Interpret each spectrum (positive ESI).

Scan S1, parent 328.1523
328.1520 18 precursor
310.1410 9 C12H25NO6P+ (H2O lost)
251.0675 2
184.0734 100 C5H15NO4P+ (C7H12O3 lost)
145.0858 11 C7H13O3+ (C5H14NO4P lost)
125.0000 6 C2H6O4P+
104.1070 88 C5H14NO+
86.0966 18 C5H12N+
Assignment: A weak lead: LPC 4:0, C12H26NO7P, [M+H]+. Confidence 0.62. Retention 37 s.

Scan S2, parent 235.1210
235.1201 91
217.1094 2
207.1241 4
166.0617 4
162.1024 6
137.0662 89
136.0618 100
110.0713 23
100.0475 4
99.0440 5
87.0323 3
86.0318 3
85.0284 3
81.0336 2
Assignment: Low-mass fragments fit 110.0713 C5H8N3+. Retention 41 s.

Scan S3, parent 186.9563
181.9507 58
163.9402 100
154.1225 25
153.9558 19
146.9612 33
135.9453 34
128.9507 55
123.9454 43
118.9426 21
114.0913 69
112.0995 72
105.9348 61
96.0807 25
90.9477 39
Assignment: Reads as inorganic or metal-containing ion. Confidence 0.80. Retention 52 s.

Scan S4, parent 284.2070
239.1490 100 C10H23O6+ (C2H7N lost)
195.1218 4 C8H19O5+ (C4H11NO lost)
177.1123 10
133.0860 53 C6H13O3+ (C6H17NO3 lost)
89.0598 60 C4H9O2+ (C8H21NO4 lost)
Assignment: [M+NH4]+ of C12H26O6; best candidate, uncertain: 3,6,9,12,15-Pentaoxaheptadecan-1-ol, CCOCCOCCOCCOCCOCCO. Confidence 0.55. Retention 56 s.
Structure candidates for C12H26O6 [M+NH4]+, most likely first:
3,6,9,12,15-Pentaoxaheptadecan-1-ol, CCOCCOCCOCCOCCOCCO, p=0.55
none of these, p=0.45

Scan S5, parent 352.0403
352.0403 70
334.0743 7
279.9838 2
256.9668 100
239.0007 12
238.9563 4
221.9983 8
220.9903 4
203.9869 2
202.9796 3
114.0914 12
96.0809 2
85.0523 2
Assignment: Low-mass fragments fit 114.0914 C6H12NO+. Tentative formulas, best first: C9H16NNaO10P+, score 0.27; C16H15ClNO4S+, score 0.08. Retention 61 s.

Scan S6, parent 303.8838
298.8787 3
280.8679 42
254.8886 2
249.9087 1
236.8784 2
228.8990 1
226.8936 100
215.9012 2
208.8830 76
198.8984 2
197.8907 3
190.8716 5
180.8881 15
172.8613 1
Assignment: Reads as inorganic or metal-containing ion. Confidence 0.80. Retention 68 s.

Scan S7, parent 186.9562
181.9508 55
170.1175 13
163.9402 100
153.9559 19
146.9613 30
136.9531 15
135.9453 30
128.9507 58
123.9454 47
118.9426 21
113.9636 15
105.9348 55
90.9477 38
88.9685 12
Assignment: Reads as inorganic or metal-containing ion. Confidence 0.80. Retention 78 s.

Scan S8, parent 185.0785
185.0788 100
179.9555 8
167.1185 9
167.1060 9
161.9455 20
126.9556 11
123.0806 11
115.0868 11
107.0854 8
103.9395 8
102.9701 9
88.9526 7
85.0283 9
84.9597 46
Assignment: Ion formula C7H14NaO4+; adduct and structure open. Another ion of the same compound would help confirm this. Retention 79 s.

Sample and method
Species: Pseudomonas psychrophila
Mass spectrometer: Q Exactive
Preparation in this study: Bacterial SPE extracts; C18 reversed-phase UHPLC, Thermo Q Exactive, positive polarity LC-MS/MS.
Dose: 3 mM
Method: C18 RP, positive, Q Exactive
Treatment: 3 mM iron added
Study: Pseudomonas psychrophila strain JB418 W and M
